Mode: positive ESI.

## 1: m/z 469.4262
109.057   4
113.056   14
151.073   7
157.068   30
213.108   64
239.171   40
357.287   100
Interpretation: Ion formula probably C29H57O4+. A better scan would help confirm this. Much of the strong signal is not assigned to this ion. Retention 1060 s.

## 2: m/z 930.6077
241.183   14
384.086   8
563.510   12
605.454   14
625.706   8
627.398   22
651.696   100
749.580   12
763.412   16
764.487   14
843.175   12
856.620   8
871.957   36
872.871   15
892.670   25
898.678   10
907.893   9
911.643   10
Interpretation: Ion formula probably C49H89NO13P+. A better scan would help confirm this. Much of the strong signal is not assigned to this ion. Retention 1062 s.

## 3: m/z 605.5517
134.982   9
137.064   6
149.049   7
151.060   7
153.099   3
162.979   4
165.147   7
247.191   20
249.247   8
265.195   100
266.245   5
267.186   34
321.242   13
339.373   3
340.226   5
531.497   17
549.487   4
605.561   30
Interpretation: Composition C39H73O4+; not identified further. A better scan would help confirm this. Retention 1071 s.

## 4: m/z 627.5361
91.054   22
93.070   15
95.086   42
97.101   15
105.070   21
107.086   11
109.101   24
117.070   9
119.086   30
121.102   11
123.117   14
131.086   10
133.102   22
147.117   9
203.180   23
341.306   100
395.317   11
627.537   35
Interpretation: Ion formula probably C41H71O4+. Retention 1083 s.
Peaks:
- 91.054 = C7H7+
- 93.070 = C7H9+
- 95.086 = C7H11+
- 97.101 = C7H13+
- 105.070 = C8H9+
- 107.086 = C8H11+
- 109.101 = C8H13+
- 117.070 = C9H9+
- 119.086 = C9H11+
- 121.102 = C9H13+
- 123.117 = C9H15+
- 131.086 = C10H11+
- 133.102 = C10H13+
- 147.117 = C11H15+
- 203.180 = C15H23+
- 341.306 = C21H41O3+
- 395.317 = C24H43O4+
- 627.537 = C41H71O4+ precursor

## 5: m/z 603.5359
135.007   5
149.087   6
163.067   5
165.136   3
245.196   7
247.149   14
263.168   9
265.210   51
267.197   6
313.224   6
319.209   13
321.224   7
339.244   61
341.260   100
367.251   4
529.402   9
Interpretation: Composition C39H71O4+; not identified further. A better scan would help confirm this. Much of the strong signal is not assigned to this ion. Retention 1089 s.

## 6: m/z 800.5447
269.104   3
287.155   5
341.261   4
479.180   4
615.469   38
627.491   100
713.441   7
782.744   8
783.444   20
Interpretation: Tentatively the lipid PS 37:3 (C43H78NO10P, [M+H]+). A better scan would help confirm this. Estimated probability 0.66. Retention 1093 s.
Peaks:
- 615.469 = C41H61NO3+•
- 627.491 = C40H68O3P+
- 713.441 = C38H66O10P+

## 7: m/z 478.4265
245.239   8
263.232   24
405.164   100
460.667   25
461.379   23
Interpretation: Ion formula probably C30H56NO3+. A better scan would help confirm this. Much of the strong signal is not assigned to this ion. Retention 1100 s.

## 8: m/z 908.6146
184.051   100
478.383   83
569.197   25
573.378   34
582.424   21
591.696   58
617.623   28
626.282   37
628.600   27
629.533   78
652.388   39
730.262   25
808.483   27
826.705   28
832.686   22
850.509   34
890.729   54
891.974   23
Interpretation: Ion formula probably C47H89NO13P+. The selected precursor is its M+2 isotope peak. Retention 1101 s.

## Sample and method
Species: Homo sapiens
MS platform: LTQ Orbitrap Velos
Material: cells
Strain: HEK293T-ACE2
Treatment: mock infection
Project: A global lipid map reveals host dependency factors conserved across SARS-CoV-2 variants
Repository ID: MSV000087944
